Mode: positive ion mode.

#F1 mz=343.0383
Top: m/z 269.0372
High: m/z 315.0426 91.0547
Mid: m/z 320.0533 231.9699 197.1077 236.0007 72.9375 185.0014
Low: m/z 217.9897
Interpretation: Losses from the precursor: CO to 315.0426, C2H2O3 to 269.0372. Small ions: 91.0547 C7H7+. Possible markers: 91.0547 (benzyl or tropylium). No confident formula. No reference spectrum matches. Elutes at 1.5 min.

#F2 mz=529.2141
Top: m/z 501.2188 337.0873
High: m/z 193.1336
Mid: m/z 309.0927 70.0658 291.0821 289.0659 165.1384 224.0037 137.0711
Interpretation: Losses from the precursor: CO to 501.2188. Small ions: 137.0711 C7H9N2O+. No confident formula. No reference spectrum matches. Elutes at 1.6 min.

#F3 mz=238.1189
Top: m/z 72.0815 [C4H10N+]
High: m/z 138.0915 [C8H12NO+] 165.1024 [C9H13N2O+] 111.0556 [C5H7N2O+] 193.0972 [C10H13N2O2+] 210.1021
Mid: m/z 83.0610 [C4H7N2+] 238.1192 [C11H16N3O3+ precursor] 210.1237 [C10H16N3O2+] 221.0915 [C11H13N2O3+]
Interpretation: Likely formula C11H15N3O3 ([M+H]+, ion C11H16N3O3+). (p = 0.76). Elutes at 1.9 min.

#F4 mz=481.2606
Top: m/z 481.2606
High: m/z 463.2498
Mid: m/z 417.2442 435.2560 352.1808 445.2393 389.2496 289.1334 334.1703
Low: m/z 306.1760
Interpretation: Losses from the precursor: H2O to 463.2498, 2 H2O to 445.2393, CH2O2 to 435.2560, CH2O2 + H2O to 417.2442. No confident formula. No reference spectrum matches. Elutes at 1.5 min.

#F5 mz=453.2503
Top: m/z 211.1441 [C11H19N2O2+]
High: m/z 243.1126 [C14H15N2O2+] 70.0658 [C4H8N+]
Mid: m/z 152.0581 [C7H8N2O2+•] 183.1495 [C10H19N2O+] 435.2194 215.1154
Low: m/z 86.0969 78.9820 81.0601
Interpretation: Best ion formula, uncertain: C25H33N4O4+. (p = 0.77). Elutes at 1.5 min.

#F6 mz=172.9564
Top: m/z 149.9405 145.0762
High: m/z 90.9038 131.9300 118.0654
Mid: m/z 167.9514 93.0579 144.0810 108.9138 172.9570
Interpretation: Likely inorganic or metal-containing ion. (p = 0.80). Elutes at 1.4 min.

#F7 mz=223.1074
Top: m/z 130.0500 [C5H8NO3+] 195.1129 [C10H15N2O2+]
High: m/z 69.0342 [C4H5O+] 112.0396 [C5H6NO2+] 223.1074 [C11H15N2O3+ precursor]
Mid: m/z 84.0814 [C5H10N+] 84.0450 [C4H6NO+] 138.0552 [C7H8NO2+] 110.0604 [C6H8NO+] 167.0816 [C8H11N2O2+]
Interpretation: Best ion formula, uncertain: C11H15N2O3+. (p = 0.72). Elutes at 1.8 min.

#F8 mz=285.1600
Top: m/z 120.0811 [C8H10N+]
High: m/z 121.0651 [C8H9O+] 138.0915 [C8H12NO+]
Low: m/z 285.1590 [C17H21N2O2+ precursor] 70.0658
Interpretation: Tentatively 2-amino-N-[2-(4-hydroxyphenyl)ethyl]-3-phenylpropanamide, NC(Cc1ccccc1)C(=O)NCCc1ccc(O)cc1 (C17H20N2O2, [M+H]+). Class: Carboxylic acids and derivatives. (p = 0.63). Elutes at 1.8 min.
Candidates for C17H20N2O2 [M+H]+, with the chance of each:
- 2-amino-N-[2-(4-hydroxyphenyl)ethyl]-3-phenylpropanamide, NC(Cc1ccccc1)C(=O)NCCc1ccc(O)cc1: 0.63
- none of these: 0.37

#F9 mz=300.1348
Top: m/z 282.1238 [C16H16N3O2+] 70.0658 [C4H8N+] 175.0868 [C10H11N2O+] 157.0762 [C10H9N2+]
High: m/z 300.1347 [C16H18N3O3+ precursor] 139.0868 [C7H11N2O+] 155.0816 [C7H11N2O2+] 254.1289 [C15H16N3O+] 167.0816 [C8H11N2O2+] 185.0712 [C11H9N2O+]
Interpretation: [M+H]+ of C16H17N3O3; a weak lead is O=C1C2CC3(O)c4ccccc4NC3N2C(=O)C2CCCN12 or something close to it. Class: Indoles and derivatives. (p = 0.53). Elutes at 1.5 min.
Candidates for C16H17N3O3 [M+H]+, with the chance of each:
- O=C1C2CC3(O)c4ccccc4NC3N2C(=O)C2CCCN12: 0.53
- none of these: 0.47

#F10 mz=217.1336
Top: m/z 172.1121 [C12H14N+] 70.0658 [C4H8N+]
High: m/z 120.0810 [C8H10N+] 217.1336 [C13H17N2O+ precursor]
Mid: m/z 105.0703 [C8H9+] 148.0758 [C9H10NO+] 189.1387 [C12H17N2+] 82.0657 [C5H8N+]
Low: m/z 106.0655 155.0704
Interpretation: Likely formula C13H16N2O ([M+H]+, ion C13H17N2O+). (p = 0.76). Elutes at 1.9 min.

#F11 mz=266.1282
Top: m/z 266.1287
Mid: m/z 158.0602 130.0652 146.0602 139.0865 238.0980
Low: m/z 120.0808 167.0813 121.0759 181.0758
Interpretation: Losses from the precursor: C2H4 to 238.0980. Candidate ion formulas, none certain: C16H16N3O+ (score 0.60, explains 77%). Top candidate: [M+H]+ of C16H15N3O. If C16H16N3O+: fragments: 238.0980 C14H12N3O+, 181.0758 C12H9N2+, 158.0602 C10H8NO+, 146.0602 C9H8NO+, 139.0865 C7H11N2O+, 130.0652 C9H8N+, 121.0759 C7H9N2+, 120.0808 C8H10N+. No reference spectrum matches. Elutes at 1.8 min.

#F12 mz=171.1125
Top: m/z 89.0715 [C3H9N2O+] 72.0450 [C3H6NO+] 115.0505 [C4H7N2O2+]
High: m/z 86.0971 [C5H12N+] 58.0295 [C2H4NO+] 86.0242 [C3H4NO2+] 69.0705 [C5H9+] 91.0547 [C7H7+] 83.0860 [C6H11+] 171.1139 [C8H15N2O2+ precursor]
Interpretation: Likely formula C8H14N2O2 ([M+H]+, ion C8H15N2O2+). (p = 0.80). Elutes at 1.8 min.

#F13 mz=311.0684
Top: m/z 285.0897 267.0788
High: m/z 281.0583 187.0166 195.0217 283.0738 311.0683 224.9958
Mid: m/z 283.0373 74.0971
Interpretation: Likely iron adduct ion: FeC12H19N2O4+. (p = 0.77). Elutes at 1.6 min.

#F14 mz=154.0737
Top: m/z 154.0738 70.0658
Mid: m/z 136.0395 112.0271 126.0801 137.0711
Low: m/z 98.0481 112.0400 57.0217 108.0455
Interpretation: Losses from the precursor: C3H6 to 112.0271. Small ions: 137.0711 C7H9N2O+. No confident formula. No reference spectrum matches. Elutes at 1.9 min.

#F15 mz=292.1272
Top: m/z 74.0970 [C4H12N+]
High: m/z 292.1243 [C12H19N3NaO4+ precursor]
Mid: m/z 145.0759 [C9H9N2+] 193.0968 [C10H13N2O2+] 165.1020 [C9H13N2O+] 57.0706 [C4H9+]
Low: m/z 275.1158 178.0843 167.1851 247.0887
Interpretation: Best ion formula, uncertain: C12H19N3NaO4+. This ion alone may not settle the call. (p = 0.84). Elutes at 1.9 min.

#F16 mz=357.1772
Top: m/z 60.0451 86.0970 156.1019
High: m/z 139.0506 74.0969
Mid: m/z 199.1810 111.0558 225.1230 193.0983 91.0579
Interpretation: Small ions: 156.1019 C8H14NO2+, 139.0506 C6H7N2O2+, 111.0558 C5H7N2O+, 86.0970 C5H12N+, 74.0969 C4H12N+. Possible markers: 86.0970 (leucine or isoleucine immonium). No confident formula. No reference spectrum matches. Elutes at 1.8 min.

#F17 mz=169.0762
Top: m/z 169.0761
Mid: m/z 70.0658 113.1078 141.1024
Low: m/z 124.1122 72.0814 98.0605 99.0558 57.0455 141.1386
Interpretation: Best ion formula, uncertain: C11H9N2+. This spectrum alone may not be enough to confirm it. Elutes at 1.6 min.

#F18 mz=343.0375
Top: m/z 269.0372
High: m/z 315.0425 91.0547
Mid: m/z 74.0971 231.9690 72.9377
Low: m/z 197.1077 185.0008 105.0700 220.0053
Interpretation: Losses from the precursor: CO to 315.0425, C2H2O3 to 269.0372. Small ions: 91.0547 C7H7+. Possible markers: 91.0547 (benzyl or tropylium). No confident formula. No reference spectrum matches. Elutes at 1.8 min.

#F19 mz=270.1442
Top: m/z 86.0970 [C5H12N+] 156.1023 [C8H14NO2+]
High: m/z 225.1226 270.1478 [C12H20N3O4+ precursor] 197.1279 [C10H17N2O2+] 87.0558 [C3H7N2O+] 108.0560 [C5H6N3+]
Mid: m/z 69.0706 [C5H9+] 225.1022 157.0611 [C6H9N2O3+]
Interpretation: Best ion formula, uncertain: C12H20N3O4+. Class: Carboxylic acids and derivatives. (p = 0.89). Elutes at 1.5 min.

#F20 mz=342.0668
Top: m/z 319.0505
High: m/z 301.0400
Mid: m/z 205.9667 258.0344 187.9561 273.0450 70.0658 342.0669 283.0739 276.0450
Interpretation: Likely metal adduct ion. (p = 0.69). Elutes at 1.7 min.

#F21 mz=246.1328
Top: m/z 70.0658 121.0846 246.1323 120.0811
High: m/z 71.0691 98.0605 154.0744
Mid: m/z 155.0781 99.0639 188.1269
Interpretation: Small ions: 120.0811 C8H10N+, 98.0605 C5H8NO+. Possible markers: 120.0811 (phenylalanine immonium). No confident formula. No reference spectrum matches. Elutes at 1.5 min.

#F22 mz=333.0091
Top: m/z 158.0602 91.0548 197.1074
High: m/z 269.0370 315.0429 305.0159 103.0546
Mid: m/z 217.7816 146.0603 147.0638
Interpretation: Small ions: 103.0546 C8H7+, 91.0548 C7H7+. Possible markers: 91.0548 (benzyl or tropylium). No confident formula. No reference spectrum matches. Elutes at 1.8 min.

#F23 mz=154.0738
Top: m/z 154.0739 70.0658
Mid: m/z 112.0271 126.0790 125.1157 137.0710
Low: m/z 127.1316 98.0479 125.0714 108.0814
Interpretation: Losses from the precursor: C3H6 to 112.0271. Small ions: 137.0710 C7H9N2O+. No confident formula. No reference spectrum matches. Elutes at 1.5 min.

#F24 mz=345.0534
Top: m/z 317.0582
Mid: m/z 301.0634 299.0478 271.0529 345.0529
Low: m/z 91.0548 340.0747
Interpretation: Losses from the precursor: CO to 317.0582, CO2 to 301.0634, CH2O2 to 299.0478. No confident formula. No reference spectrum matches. Elutes at 1.8 min.

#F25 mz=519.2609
Top: m/z 243.1129 [C14H15N2O2+]
High: m/z 152.0581 [C7H8N2O2+•] 136.0757 [C8H10NO+] 277.1550 [C15H21N2O3+] 215.1175 [C13H15N2O+]
Mid: m/z 86.0967 [C5H12N+] 74.0970 [C4H12N+] 299.0650 187.1228 [C12H15N2+] 151.0502 [C7H7N2O2+]
Interpretation: Best ion formula, uncertain: C29H35N4O5+. (p = 0.51). Elutes at 1.5 min.

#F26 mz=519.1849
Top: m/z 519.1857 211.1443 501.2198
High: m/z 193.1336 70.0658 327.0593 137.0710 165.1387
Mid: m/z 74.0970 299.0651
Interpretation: Small ions: 165.1387 C10H17N2+, 137.0710 C7H9N2O+, 74.0970 C4H12N+. No confident formula. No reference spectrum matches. Elutes at 1.6 min.

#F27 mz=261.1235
Top: m/z 120.0810 [C8H10N+] 215.1179 [C13H15N2O+] 187.1230 [C12H15N2+]
High: m/z 261.1234 [C14H17N2O3+ precursor] 243.1128 [C14H15N2O2+] 114.0552 [C5H8NO2+]
Mid: m/z 86.0606 [C4H8NO+] 160.1121 [C11H14N+] 70.0658 [C4H8N+] 136.0758 [C8H10NO+]
Interpretation: [M+H]+ of C14H16N2O3; probably cyclo(-L-Phe-D-6-Hyp), O=C1C(Cc2ccccc2)N=C(O)C2(O)CCCN12 or a near isomer. Class: Carboxylic acids and derivatives. (p = 0.72). Elutes at 1.4 min.
Candidates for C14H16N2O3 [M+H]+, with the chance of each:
- cyclo(Phe-4-Hyp), O=C1C(Cc2ccccc2)N=C(O)C2CC(O)CN12: 0.30
- cyclo(-L-Phe-D-6-Hyp), O=C1C(Cc2ccccc2)N=C(O)C2(O)CCCN12: 0.22
- O=C1NC(Cc2ccccc2)C(=O)N2CCC(O)C12: 0.08
- 3S-hydroxylcyclo(S-Pro-S-Phe), O=C1NC(Cc2ccccc2)C(=O)N2C(O)CCC12: 0.06
- none of these: 0.34

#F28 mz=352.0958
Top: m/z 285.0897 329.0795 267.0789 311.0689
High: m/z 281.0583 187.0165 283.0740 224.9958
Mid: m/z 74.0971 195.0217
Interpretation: Likely iron adduct ion: FeC14H22N3O4+. (p = 0.89). Elutes at 1.7 min.

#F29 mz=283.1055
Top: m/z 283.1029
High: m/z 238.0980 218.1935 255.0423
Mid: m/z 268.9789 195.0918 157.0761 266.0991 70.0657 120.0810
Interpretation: Small ions: 157.0761 C10H9N2+, 120.0810 C8H10N+. Possible markers: 120.0810 (phenylalanine immonium). No confident formula. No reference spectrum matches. Elutes at 1.5 min.

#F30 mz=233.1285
Top: m/z 120.0811 [C8H10N+] 70.0658 [C4H8N+]
High: m/z 188.1073 [C12H14NO+] 160.1122 [C11H14N+]
Mid: m/z 58.0658 [C3H8N+] 233.1279 [C13H17N2O2+ precursor] 163.0502 [C8H7N2O2+] 91.0547 [C7H7+] 86.0970 [C5H12N+] 205.1344 [C12H17N2O+]
Interpretation: Likely formula C13H16N2O2 ([M+H]+, ion C13H17N2O2+). Class: Carboxylic acids and derivatives. (p = 0.86). Elutes at 1.8 min.
Candidates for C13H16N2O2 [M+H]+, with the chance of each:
- 3-benzyl-6-ethylpiperazine-2,5-dione, CCC1NC(=O)C(Cc2ccccc2)NC1=O: 0.30
- 6-benzyl-3,3-dimethylpiperazine-2,5-dione, CC1(C)NC(=O)C(Cc2ccccc2)NC1=O: 0.06
- 6-ethyl-3-methyl-3-phenylpiperazine-2,5-dione, CCC1NC(=O)C(C)(c2ccccc2)NC1=O: 0.03
- none of these: 0.61

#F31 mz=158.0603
Top: m/z 130.0653 [C9H8N+] 125.0027
High: m/z 158.0603 [C10H8NO+ precursor] 97.0081 106.9923
Mid: m/z 78.9976
Low: m/z 72.0814 113.0602 148.0185
Interpretation: Tentatively Indole-3-acetic acid, O=C(O)Cc1c[nH]c2ccccc12 (C10H9NO2, [M+H-H2O]+). Class: Indoles and derivatives. (p = 0.59). Elutes at 1.9 min.
Candidates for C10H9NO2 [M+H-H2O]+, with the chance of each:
- Indole-3-acetic acid, O=C(O)Cc1c[nH]c2ccccc12: 0.59
- none of these: 0.41

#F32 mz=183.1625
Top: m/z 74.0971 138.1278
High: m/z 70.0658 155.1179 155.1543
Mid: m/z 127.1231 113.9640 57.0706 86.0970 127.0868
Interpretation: Small ions: 138.1278 C9H16N+, 127.1231 C7H15N2+, 86.0970 C5H12N+. No confident formula. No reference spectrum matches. Elutes at 1.6 min.

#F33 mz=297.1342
Top: m/z 297.1347 [C16H17N4O2+ precursor] 252.1133 [C15H14N3O+]
High: m/z 209.1077 [C14H13N2+]
Mid: m/z 283.0299
Low: m/z 70.0658 142.9651 64.9919 160.1218
Interpretation: Best ion formula, uncertain: C16H17N4O2+. (p = 0.67). Elutes at 1.8 min.

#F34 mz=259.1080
Top: m/z 70.0658 [C4H8N+] 231.1127 [C13H15N2O2+] 259.1070 [C14H15N2O3+ precursor]
High: m/z 195.0918 [C13H11N2+] 162.0551 [C9H8NO2+] 134.0602 [C8H8NO+] 146.0602 [C9H8NO+] 125.0712 [C6H9N2O+]
Mid: m/z 107.0496 [C7H7O+] 137.0712 [C7H9N2O+]
Interpretation: Likely formula C14H14N2O3 ([M+H]+, ion C14H15N2O3+). (p = 0.79). Elutes at 1.5 min.
Candidates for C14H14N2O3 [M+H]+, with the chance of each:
- O=C1NC(=Cc2ccc(O)cc2)C(=O)N2CCCC12 (in silico): 0.13
- O=C1C(=Cc2ccccc2)NC(=O)C2(O)CCCN12: 0.03
- none of these: 0.84

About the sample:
Sample origin: Bacillus subtilis
This injection: treatment: asulam
Title: ChemProp2-Xenobiotic Metabolism
